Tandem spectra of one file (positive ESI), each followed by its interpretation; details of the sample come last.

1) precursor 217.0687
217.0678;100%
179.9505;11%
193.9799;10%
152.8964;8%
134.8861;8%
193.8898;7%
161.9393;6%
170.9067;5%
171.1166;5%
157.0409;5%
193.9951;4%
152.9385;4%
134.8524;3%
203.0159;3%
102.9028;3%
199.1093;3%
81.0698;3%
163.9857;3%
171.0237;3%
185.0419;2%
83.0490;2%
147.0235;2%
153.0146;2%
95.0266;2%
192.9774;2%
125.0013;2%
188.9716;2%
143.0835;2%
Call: Tentative composition C7H14NaO6+. This scan alone may not settle the call. RT = 0.8 min

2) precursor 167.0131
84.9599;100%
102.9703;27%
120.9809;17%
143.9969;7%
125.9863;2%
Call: Reads as inorganic or metal-containing ion. RT = 0.7 min

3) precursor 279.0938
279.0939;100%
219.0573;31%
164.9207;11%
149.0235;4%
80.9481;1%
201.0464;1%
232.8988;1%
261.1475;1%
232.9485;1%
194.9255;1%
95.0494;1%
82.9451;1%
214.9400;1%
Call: Ion formula C18H16OP+; adduct and structure open. RT = 0.8 min

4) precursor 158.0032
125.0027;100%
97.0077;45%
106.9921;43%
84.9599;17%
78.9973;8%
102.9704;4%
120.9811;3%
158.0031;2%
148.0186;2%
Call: Probably not a sample metabolite as such: calcium adduct ion, CaC6H4N3+. RT = 0.8 min

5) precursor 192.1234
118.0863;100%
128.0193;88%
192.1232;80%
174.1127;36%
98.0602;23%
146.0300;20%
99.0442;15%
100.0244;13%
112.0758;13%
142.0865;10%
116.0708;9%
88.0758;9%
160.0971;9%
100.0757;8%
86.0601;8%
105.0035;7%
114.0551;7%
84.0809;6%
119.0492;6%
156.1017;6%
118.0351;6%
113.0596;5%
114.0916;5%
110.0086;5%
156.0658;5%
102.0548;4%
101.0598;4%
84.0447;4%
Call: Tentative composition C8H18NO4+. RT = 0.8 min.
Annotated peaks: 192.1232 = precursor; 174.1127 = C8H16NO3+; 160.0971 = C7H14NO3+; 156.1017 = C8H14NO2+; 142.0865 = C7H12NO2+; 118.0863 = C5H12NO2+; 116.0708 = C5H10NO2+; 114.0916 = C6H12NO+; 114.0551 = C5H8NO2+; 113.0596 = C6H9O2+; 112.0758 = C6H10NO+; 102.0548 = C4H8NO2+; 101.0598 = C5H9O2+; 100.0757 = C5H10NO+; 99.0442 = C5H7O2+; 98.0602 = C5H8NO+; 88.0758 = C4H10NO+; 86.0601 = C4H8NO+; 84.0809 = C5H10N+; 84.0447 = C4H6NO+

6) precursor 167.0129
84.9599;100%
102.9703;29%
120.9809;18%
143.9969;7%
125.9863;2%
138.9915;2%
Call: Reads as inorganic or metal-containing ion. RT = 0.6 min

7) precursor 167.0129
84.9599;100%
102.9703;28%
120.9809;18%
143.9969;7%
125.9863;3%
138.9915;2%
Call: Reads as inorganic or metal-containing ion. RT = 0.5 min

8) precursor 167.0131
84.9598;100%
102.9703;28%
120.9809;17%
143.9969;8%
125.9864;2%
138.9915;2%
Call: Reads as inorganic or metal-containing ion. RT = 0.8 min

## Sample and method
Source given for the study: environmental samples
Instrument: Q Exactive
This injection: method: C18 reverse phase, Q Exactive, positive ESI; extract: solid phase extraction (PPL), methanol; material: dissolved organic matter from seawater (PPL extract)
Study: Lab ETNP 2017 and 2018
